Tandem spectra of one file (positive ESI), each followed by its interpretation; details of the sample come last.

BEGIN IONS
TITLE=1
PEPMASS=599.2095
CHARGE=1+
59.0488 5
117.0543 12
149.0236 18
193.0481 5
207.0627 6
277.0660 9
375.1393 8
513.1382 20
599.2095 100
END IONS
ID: Ion C29H36NaO12+, likely [M+Na]+ of C29H36O12; structure open. It comes off at 879 s.

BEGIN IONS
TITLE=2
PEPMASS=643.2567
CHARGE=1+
149.0231 3
193.0131 11 C9H5O5+
193.0500 3
195.0627 39 C8H12NaO4+
213.0733 15 C8H14NaO5+
281.0996 100 C12H18NaO6+
299.1101 33 C12H20NaO7+
367.1362 67 C16H24NaO8+
385.1469 26 C16H26NaO9+
453.1731 21 C20H30NaO10+ (loss of C8H14O5)
471.1837 11 C20H32NaO11+ (loss of C8H12O4)
539.2081 5 C24H36NaO12+ (loss of C4H8O3)
557.2205 4
643.2648 3
END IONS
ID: [M+Na]+ of C28H44O15, probably CC(O)CC(=O)OC(C)CC(=O)OC(C)CC(=O)OC(C)CC(=O)OC(C)CC(=O)OC(C)CC(=O)OC(C)CC(=O)O. Likely class: Carboxylic acids and derivatives. (p = 0.80). It comes off at 880 s.
Structure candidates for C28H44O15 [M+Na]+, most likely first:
- CC(O)CC(=O)OC(C)CC(=O)OC(C)CC(=O)OC(C)CC(=O)OC(C)CC(=O)OC(C)CC(=O)OC(C)CC(=O)O (0.80)
- other (0.20)

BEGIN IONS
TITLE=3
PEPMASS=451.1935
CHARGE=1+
149.0233 8 C8H5O3+
171.0052 15
185.1147 34 C8H18NaO3+
189.0551 3 C11H9O3+
193.0494 14 C10H9O4+
207.0651 1 C11H11O4+
215.0312 1 C10H8NaO4+
233.0806 3 C13H13O4+
251.0911 2 C13H15O5+
285.1667 2 C13H26NaO5+ (loss of C8H6O4)
289.0678 2 C13H14NaO6+ (loss of C8H18O3)
295.1167 1
419.1663 7 C20H28NaO8+ (loss of CH4O)
451.1935 100 precursor
END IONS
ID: Ion C21H32NaO9+, likely [M+Na]+ of C21H32O9; structure open. (p = 0.89). It comes off at 880 s.

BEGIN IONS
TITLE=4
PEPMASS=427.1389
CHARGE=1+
69.0698 14 C5H9+
149.0236 100 C8H5O3+
150.0269 7
193.0499 74 C10H9O4+
194.0532 7
199.0757 5 C13H11O2+
217.0863 40 C13H13O3+
218.0895 5
261.1125 11 C15H17O4+ (loss of C8H6O4)
341.0662 57
342.0695 10
359.0768 53
360.0803 9
427.1394 31 precursor
END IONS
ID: Ion C23H23O8+, likely [M+H]+ of C23H22O8; structure open. (p = 0.82). It comes off at 887 s.

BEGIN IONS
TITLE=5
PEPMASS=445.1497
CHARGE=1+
69.0698 13 C5H9+
107.0846 6 C8H11+
123.1155 6
131.0842 7
135.0797 7 C9H11O+
149.0233 100 C8H5O3+
193.0495 71 C10H9O4+
217.0853 16 C13H13O3+
235.0968 19 C13H15O4+
261.1091 6
279.1210 10
341.0651 22 C18H13O7+ (loss of C5H12O2)
359.0767 18 C18H15O8+ (loss of C5H10O)
427.1323 5
END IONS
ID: Ion C23H25O9+, likely [M+H]+ of C23H24O9; structure open. (p = 0.86). It comes off at 888 s.

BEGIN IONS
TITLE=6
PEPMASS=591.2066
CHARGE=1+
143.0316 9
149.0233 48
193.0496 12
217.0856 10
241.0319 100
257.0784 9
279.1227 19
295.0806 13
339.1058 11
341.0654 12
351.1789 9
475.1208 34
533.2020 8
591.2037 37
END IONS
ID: Composition C29H35O13+; not identified further. This ion alone may not settle the call. It comes off at 890 s.

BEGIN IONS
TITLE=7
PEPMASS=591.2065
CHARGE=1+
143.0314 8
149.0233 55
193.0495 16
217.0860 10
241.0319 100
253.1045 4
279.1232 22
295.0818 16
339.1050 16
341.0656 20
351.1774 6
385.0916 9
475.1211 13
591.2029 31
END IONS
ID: Composition C29H35O13+; not identified further. This ion alone may not settle the call. It comes off at 891 s.

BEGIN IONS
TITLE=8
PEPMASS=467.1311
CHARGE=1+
69.0694 5 C5H9+
149.0228 20 C8H5O3+
157.0474 5 C5H10NaO4+
171.0042 10
189.0532 5
193.0487 8 C10H9O4+
207.0628 6 C9H12NaO4+
467.1306 100 precursor
END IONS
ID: Best ion formula, uncertain: C23H24NaO9+. (p = 0.74). It comes off at 892 s.
Structure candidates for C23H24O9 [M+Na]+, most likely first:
- COc1c2c(c(OC)c(C3OCC4C(c5ccc6c(c5)OCO6)OCC34)c1OC)OCO2 (0.13)
- other (0.87)

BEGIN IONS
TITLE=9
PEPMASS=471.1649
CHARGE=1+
69.0698 5 C5H9+
149.0235 100 C8H5O3+
150.0268 6
189.0548 3
193.0498 28 C10H9O4+
199.0757 5 C13H11O2+
217.0862 25 C13H13O3+
218.0897 3
261.1125 7 C15H17O4+
341.0661 28 C18H13O7+ (loss of C7H14O2)
342.0696 4
359.0765 7 C18H15O8+ (loss of C7H12O)
385.0925 5
471.1658 3 precursor
END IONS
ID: Best ion formula, uncertain: C25H27O9+. May be an in-source fragment. (p = 0.61). It comes off at 894 s.

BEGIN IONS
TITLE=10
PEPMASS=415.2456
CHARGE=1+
55.0541 16 C4H7+
57.0697 17 C4H9+
71.0490 10 C4H7O+
73.0646 6 C4H9O+
81.0697 7 C6H9+
83.0854 20 C6H11+
98.9840 42 H4O4P+
101.0959 26 C6H13O+
124.9998 27 C2H6O4P+
143.0105 100 C2H8O5P+
155.0104 9 C3H8O5P+
197.0575 10 C6H14O5P+
199.0731 43 C6H16O5P+
243.0993 31 C8H20O6P+ (loss of C10H20O2)
END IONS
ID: Ion C18H40O8P+, likely [M+H]+ of C18H39O8P; structure open. (p = 0.99). It comes off at 895 s.
Structure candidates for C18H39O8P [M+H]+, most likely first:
- bis(2-butoxyethyl) 2-(3-hydroxybutoxy)ethyl phosphate, CCCCOCCOP(=O)(OCCOCCCC)OCCOCCC(C)O (0.30)
- bis(2-butoxyethyl) 2-(2-hydroxybutoxy)ethyl phosphate, CCCCOCCOP(=O)(OCCOCCCC)OCCOCC(O)CC (in silico) (0.06)
- bis(2-butoxyethyl) 2-(4-hydroxybutoxy)ethyl phosphate, CCCCOCCOP(=O)(OCCOCCCC)OCCOCCCCO (0.05)
- bis(2-butoxyethyl) 2-(1-hydroxybutoxy)ethyl phosphate, CCCCOCCOP(=O)(OCCOCCCC)OCCOC(O)CCC (0.05)
- other (0.54)

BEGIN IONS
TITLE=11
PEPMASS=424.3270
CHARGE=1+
57.0333 100 C3H5O+
59.0490 62 C3H7O+
75.0435 7 C3H7O2+
81.0697 26 C6H9+
97.0647 15 C6H9O+
99.0803 46 C6H11O+
101.0957 11 C6H13O+
115.0752 92 C6H11O2+
117.0910 23 C6H13O2+
149.0221 5
157.1225 77 C9H17O2+
259.1289 5
END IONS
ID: [M+NH4]+ of C21H42O7; best candidate, uncertain: C=CCOCC(C)OCC(C)OCC(C)OCC(C)OCC(C)OCC(C)O. (p = 0.62). It comes off at 898 s.
Structure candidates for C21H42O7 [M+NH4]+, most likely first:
- C=CCOCC(C)OCC(C)OCC(C)OCC(C)OCC(C)OCC(C)O (0.62)
- C=CCOC(C)COC(C)COC(C)COC(C)COC(C)COC(C)CO (in silico) (0.03)
- other (0.35)

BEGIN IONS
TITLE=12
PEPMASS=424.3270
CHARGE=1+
57.0334 99 C3H5O+
59.0491 63 C3H7O+
69.0695 7 C5H9+
75.0437 7 C3H7O2+
81.0699 29 C6H9+
97.0648 17 C6H9O+
99.0804 50 C6H11O+
101.0960 13 C6H13O+
115.0754 100 C6H11O2+
117.0910 29 C6H13O2+
149.0225 5
157.1225 95 C9H17O2+
175.1323 5 C9H19O3+
176.8470 3
END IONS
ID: [M+NH4]+ of C21H42O7; best candidate, uncertain: C=CCOCC(C)OCC(C)OCC(C)OCC(C)OCC(C)OCC(C)O. (p = 0.62). It comes off at 899 s.
Structure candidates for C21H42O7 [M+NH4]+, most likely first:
- C=CCOCC(C)OCC(C)OCC(C)OCC(C)OCC(C)OCC(C)O (0.62)
- C=CCOC(C)COC(C)COC(C)COC(C)COC(C)COC(C)CO (in silico) (0.03)
- other (0.35)

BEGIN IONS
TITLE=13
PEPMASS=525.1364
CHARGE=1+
69.0698 1
149.0234 8 C8H5O3+
171.0048 8
235.0968 7 C13H15O4+
257.0786 14 C13H14NaO4+
258.0804 2
269.0646 2 C12H13O7+
291.0460 4
337.1313 2
359.1082 4
365.8328 1
467.1308 35 C23H24NaO9+ (loss of C2H2O2)
468.1357 7
525.1362 100 precursor
END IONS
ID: Ion C25H26NaO11+, likely [M+Na]+ of C25H26O11; structure open. (p = 0.86). It comes off at 901 s.

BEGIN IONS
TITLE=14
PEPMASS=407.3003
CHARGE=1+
57.0333 100 C3H5O+
59.0490 62 C3H7O+
69.0693 5 C5H9+
75.0439 10 C3H7O2+
79.0535 4 C6H7+
81.0697 24 C6H9+
97.0646 18 C6H9O+
99.0802 28 C6H11O+
115.0752 73 C6H11O2+
117.0910 17 C6H13O2+
149.0232 29
157.1223 37 C9H17O2+
193.0495 85
194.0528 8
END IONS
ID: Ion C21H43O7+, likely [M+H]+ of C21H42O7; structure open. Likely class: Organooxygen compounds. (p = 0.86). It comes off at 903 s.
Structure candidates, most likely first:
- C=CCOCC(C)OCC(C)OCC(C)OCC(C)OCC(C)OCC(C)O as [M+H]+ (0.49)
- PPG (7), CC(O)COC(C)COC(C)COC(C)COC(C)COC(C)COC(C)CO as [M+H-H2O]+ (0.04)
- other (0.47)

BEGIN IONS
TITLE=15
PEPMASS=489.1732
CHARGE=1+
64.0925 2
107.0849 3 C8H11+
149.0235 14 C8H5O3+
193.0493 4 C10H9O4+
198.7886 2
207.0648 7 C11H11O4+
217.0850 4 C13H13O3+
257.0788 3 C13H14NaO4+
365.1512 2
373.0884 4 C17H18NaO8+ (loss of C6H12O2)
373.1659 8
391.1738 5 C21H27O7+ (loss of C2H3NaO3)
417.2465 6
489.1732 100 precursor
END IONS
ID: Best ion formula, uncertain: C23H30NaO10+. (p = 0.59). It comes off at 905 s.

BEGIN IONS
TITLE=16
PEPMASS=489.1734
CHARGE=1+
109.1005 3 C8H13+
125.0959 2 C8H13O+
141.0917 2 C8H13O2+
149.0234 13 C8H5O3+
149.0954 3 C10H13O+
159.1158 3 C12H15+
172.0508 3 C11H8O2+•
207.0638 7
292.7077 2
373.0886 6 C17H18NaO8+ (loss of C6H12O2)
373.1619 6 C19H26NaO6+ (loss of C4H4O4)
391.1718 5 C19H28NaO7+ (loss of C4H2O3)
417.2432 8
489.1732 100 precursor
END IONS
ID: Best ion formula, uncertain: C23H30NaO10+. This scan alone may not settle the call. (p = 0.79). It comes off at 906 s.

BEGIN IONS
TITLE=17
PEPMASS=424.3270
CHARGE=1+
57.0333 100 C3H5O+
59.0490 42 C3H7O+
69.0696 2
75.0438 8 C3H7O2+
81.0697 22 C6H9+
97.0646 12 C6H9O+
99.0803 43 C6H11O+
101.0963 8 C6H13O+
106.9401 2
115.0753 73 C6H11O2+
117.0910 19 C6H13O2+
151.1572 2
157.1223 90 C9H17O2+
161.0180 2
END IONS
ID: [M+NH4]+ of C21H42O7; best candidate, uncertain: C=CCOCC(C)OCC(C)OCC(C)OCC(C)OCC(C)OCC(C)O. Likely class: Organooxygen compounds. (p = 0.62). It comes off at 907 s.
Structure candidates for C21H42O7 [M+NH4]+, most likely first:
- C=CCOCC(C)OCC(C)OCC(C)OCC(C)OCC(C)OCC(C)O (0.62)
- C=CCOC(C)COC(C)COC(C)COC(C)COC(C)COC(C)CO (in silico) (0.03)
- other (0.35)

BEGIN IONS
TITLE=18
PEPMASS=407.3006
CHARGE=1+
57.0333 100 C3H5O+
58.0364 4
59.0490 48 C3H7O+
69.0693 4 C5H9+
75.0439 8 C3H7O2+
79.0536 4
81.0697 18 C6H9+
97.0646 15 C6H9O+
99.0803 23 C6H11O+
101.0951 4
115.0753 59 C6H11O2+
116.0786 5
117.0908 13 C6H13O2+
157.1223 31 C9H17O2+
END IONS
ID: [M+H]+ of C21H42O7; best candidate, uncertain: C=CCOCC(C)OCC(C)OCC(C)OCC(C)OCC(C)OCC(C)O. Likely class: Organooxygen compounds. (p = 0.55). It comes off at 911 s.
Structure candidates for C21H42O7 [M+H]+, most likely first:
- C=CCOCC(C)OCC(C)OCC(C)OCC(C)OCC(C)OCC(C)O (0.55)
- other (0.45)

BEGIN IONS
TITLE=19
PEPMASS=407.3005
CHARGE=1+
57.0334 100 C3H5O+
58.0370 3
59.0490 54 C3H7O+
69.0697 5 C5H9+
75.0440 8 C3H7O2+
79.0541 3
81.0697 26 C6H9+
97.0646 19 C6H9O+
99.0803 27 C6H11O+
101.0965 3
115.0753 64 C6H11O2+
117.0910 11 C6H13O2+
157.1224 35 C9H17O2+
158.1260 4
END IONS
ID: [M+H]+ of C21H42O7; best candidate, uncertain: C=CCOCC(C)OCC(C)OCC(C)OCC(C)OCC(C)OCC(C)O. Likely class: Organooxygen compounds. (p = 0.55). It comes off at 912 s.
Structure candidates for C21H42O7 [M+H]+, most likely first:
- C=CCOCC(C)OCC(C)OCC(C)OCC(C)OCC(C)OCC(C)O (0.55)
- other (0.45)

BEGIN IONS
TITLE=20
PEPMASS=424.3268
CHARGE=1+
57.0333 100 C3H5O+
59.0490 35 C3H7O+
69.0698 3
75.0440 5 C3H7O2+
81.0697 16 C6H9+
97.0646 14 C6H9O+
99.0803 39 C6H11O+
101.0959 6 C6H13O+
115.0752 63 C6H11O2+
117.0909 17 C6H13O2+
142.0244 2
154.9498 2
157.1225 75 C9H17O2+
175.1334 2
END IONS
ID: [M+NH4]+ of C21H42O7; best candidate, uncertain: C=CCOCC(C)OCC(C)OCC(C)OCC(C)OCC(C)OCC(C)O. Likely class: Organooxygen compounds. (p = 0.62). It comes off at 915 s.
Structure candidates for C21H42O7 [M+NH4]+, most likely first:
- C=CCOCC(C)OCC(C)OCC(C)OCC(C)OCC(C)OCC(C)O (0.62)
- C=CCOC(C)COC(C)COC(C)COC(C)COC(C)COC(C)CO (in silico) (0.03)
- other (0.35)

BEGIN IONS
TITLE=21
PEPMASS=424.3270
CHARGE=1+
57.0333 100 C3H5O+
59.0490 39 C3H7O+
75.0436 4 C3H7O2+
81.0696 15 C6H9+
97.0647 9 C6H9O+
99.0802 36 C6H11O+
101.0951 3
115.0752 54 C6H11O2+
117.0905 14 C6H13O2+
157.1223 70 C9H17O2+
173.0944 2
END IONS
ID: [M+NH4]+ of C21H42O7; best candidate, uncertain: C=CCOCC(C)OCC(C)OCC(C)OCC(C)OCC(C)OCC(C)O. Likely class: Organooxygen compounds. (p = 0.62). It comes off at 916 s.
Structure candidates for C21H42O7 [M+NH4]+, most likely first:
- C=CCOCC(C)OCC(C)OCC(C)OCC(C)OCC(C)OCC(C)O (0.62)
- C=CCOC(C)COC(C)COC(C)COC(C)COC(C)COC(C)CO (in silico) (0.03)
- other (0.35)

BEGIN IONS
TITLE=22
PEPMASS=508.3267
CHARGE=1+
73.0282 2
86.0962 4
104.1068 100 C5H14NO+
105.1100 4
132.1019 27 C6H14NO2+
508.3264 12 precursor
END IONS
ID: [M+H]+ of C28H45NO7; probably CCC=CCC=CCC=CCC=CCC=CCC(=O)OCC(O)COC(OCC[N+](C)(C)C)C(=O)[O-] or a near isomer. (p = 0.71). It comes off at 917 s.
Structure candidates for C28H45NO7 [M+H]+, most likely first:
- CCC=CCC=CCC=CCC=CCC=CCC(=O)OCC(O)COC(OCC[N+](C)(C)C)C(=O)[O-] (0.71)
- other (0.29)

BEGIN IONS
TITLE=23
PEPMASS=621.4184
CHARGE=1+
69.0698 1 C5H9+
149.0234 16 C8H5O3+
193.0495 2 C10H9O4+
217.0858 5 C13H13O3+
235.0975 1
269.0655 5
337.1283 4
359.0763 1
383.1129 7
401.1239 5
427.1397 1
616.4007 1
621.4188 100 precursor
END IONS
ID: Tentatively PPG (10), CC(O)COC(C)COC(C)COC(C)COC(C)COC(C)COC(C)COC(C)COC(C)COC(C)CO or a related isomer (C30H62O11, [M+Na]+). Likely class: Organooxygen compounds. This ion alone may not settle the call. (p = 0.60). It comes off at 919 s.

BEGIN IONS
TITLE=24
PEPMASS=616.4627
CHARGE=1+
57.0331 5 C3H5O+
59.0489 100 C3H7O+
97.0636 3
99.0794 3
101.0951 2
115.0753 7 C6H11O2+
117.0909 59 C6H13O2+
149.0233 15 C8H5O3+
175.1323 7 C9H19O3+
189.0525 3
193.0499 9 C10H9O4+
207.0633 6
329.1044 3
353.0824 3
END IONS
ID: [M+NH4]+ of C30H62O11, probably PPG (10), CC(O)COC(C)COC(C)COC(C)COC(C)COC(C)COC(C)COC(C)COC(C)COC(C)CO. Likely class: Organooxygen compounds. (p = 0.80). It comes off at 920 s.
Structure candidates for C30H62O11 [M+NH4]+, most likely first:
- PPG (10), CC(O)COC(C)COC(C)COC(C)COC(C)COC(C)COC(C)COC(C)COC(C)COC(C)CO (0.80)
- CC(O)COC(C)COC(C)COC(C)COC(C)COCC(C)OCC(C)OCC(C)OCC(C)OCC(C)O (0.06)
- other (0.14)

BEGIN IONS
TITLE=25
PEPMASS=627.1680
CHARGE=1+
149.0233 24 C8H5O3+
193.0492 20 C10H9O4+
207.0653 6 C11H11O4+
217.0857 11 C13H13O3+
269.0655 17 C12H13O7+
279.1221 7 C15H19O5+
291.0473 11 C12H12NaO7+
337.1283 19 C17H21O7+
359.1100 13 C17H20NaO7+
511.1560 15 C25H28NaO10+ (loss of C4H4O4)
525.1345 9 C25H26NaO11+ (loss of C4H6O3)
569.1617 100 C27H30NaO12+ (loss of C2H2O2)
570.1653 7
627.1667 84 precursor
END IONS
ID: Ion C29H32NaO14+, likely [M+Na]+ of C29H32O14; structure open. (p = 0.84). It comes off at 920 s.

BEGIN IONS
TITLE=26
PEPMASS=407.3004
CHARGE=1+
57.0333 100 C3H5O+
59.0490 54 C3H7O+
69.0695 5 C5H9+
75.0437 6 C3H7O2+
81.0697 21 C6H9+
97.0646 15 C6H9O+
99.0802 32 C6H11O+
115.0753 47 C6H11O2+
117.0911 13 C6H13O2+
149.0229 7
156.9229 6
157.1221 29 C9H17O2+
186.2209 5
193.0494 10
END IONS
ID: [M+H]+ of C21H42O7; best candidate, uncertain: C=CCOCC(C)OCC(C)OCC(C)OCC(C)OCC(C)OCC(C)O. Likely class: Organooxygen compounds. (p = 0.55). It comes off at 921 s.
Structure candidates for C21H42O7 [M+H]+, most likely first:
- C=CCOCC(C)OCC(C)OCC(C)OCC(C)OCC(C)OCC(C)O (0.55)
- other (0.45)

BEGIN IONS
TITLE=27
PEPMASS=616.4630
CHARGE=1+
57.0333 8 C3H5O+
59.0489 100 C3H7O+
97.0643 3
99.0798 5 C6H11O+
115.0752 9 C6H11O2+
117.0908 65 C6H13O2+
118.0943 3
149.0232 13 C8H5O3+
175.1328 9 C9H19O3+
193.0491 8 C10H9O4+
207.0648 6 C11H11O4+
255.0833 3
END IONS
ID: [M+NH4]+ of C30H62O11, probably PPG (10), CC(O)COC(C)COC(C)COC(C)COC(C)COC(C)COC(C)COC(C)COC(C)COC(C)CO. Likely class: Organooxygen compounds. (p = 0.80). It comes off at 921 s.
Structure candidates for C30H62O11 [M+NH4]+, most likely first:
- PPG (10), CC(O)COC(C)COC(C)COC(C)COC(C)COC(C)COC(C)COC(C)COC(C)COC(C)CO (0.80)
- CC(O)COC(C)COC(C)COC(C)COC(C)COCC(C)OCC(C)OCC(C)OCC(C)OCC(C)O (0.06)
- other (0.14)

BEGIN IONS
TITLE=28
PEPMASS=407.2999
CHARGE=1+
57.0333 100 C3H5O+
59.0490 71 C3H7O+
75.0437 7 C3H7O2+
81.0698 23 C6H9+
97.0643 12 C6H9O+
99.0805 29 C6H11O+
101.0957 8 C6H13O+
115.0754 44 C6H11O2+
117.0912 17 C6H13O2+
149.0229 14
156.9232 11
157.1223 30 C9H17O2+
186.2212 22
193.0505 13
END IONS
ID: [M+H]+ of C21H42O7; best candidate, uncertain: C=CCOCC(C)OCC(C)OCC(C)OCC(C)OCC(C)OCC(C)O. Likely class: Organooxygen compounds. (p = 0.53). It comes off at 922 s.
Structure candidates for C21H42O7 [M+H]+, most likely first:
- C=CCOCC(C)OCC(C)OCC(C)OCC(C)OCC(C)OCC(C)O (0.53)
- other (0.47)

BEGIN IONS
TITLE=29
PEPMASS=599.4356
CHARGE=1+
57.0334 5 C3H5O+
59.0489 100 C3H7O+
115.0754 10 C6H11O2+
117.0908 35 C6H13O2+
149.0233 11 C8H5O3+
207.0657 3
387.2259 4
END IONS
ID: [M+H]+ of C30H62O11, probably PPG (10), CC(O)COC(C)COC(C)COC(C)COC(C)COC(C)COC(C)COC(C)COC(C)COC(C)CO. Likely class: Organooxygen compounds. (p = 0.73). It comes off at 923 s.
Structure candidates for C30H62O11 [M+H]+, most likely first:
- PPG (10), CC(O)COC(C)COC(C)COC(C)COC(C)COC(C)COC(C)COC(C)COC(C)COC(C)CO (0.73)
- CC(O)COC(C)COC(C)COC(C)COC(C)COCC(C)OCC(C)OCC(C)OCC(C)OCC(C)O (0.05)
- other (0.22)

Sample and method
Source given for the study: environmental samples
MS platform: Q Exactive
Preparation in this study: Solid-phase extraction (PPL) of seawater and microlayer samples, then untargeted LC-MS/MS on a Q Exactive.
This injection: material: dissolved organic matter; extract: solid-phase extraction (PPL); setting: seaspray mesocosm
Study: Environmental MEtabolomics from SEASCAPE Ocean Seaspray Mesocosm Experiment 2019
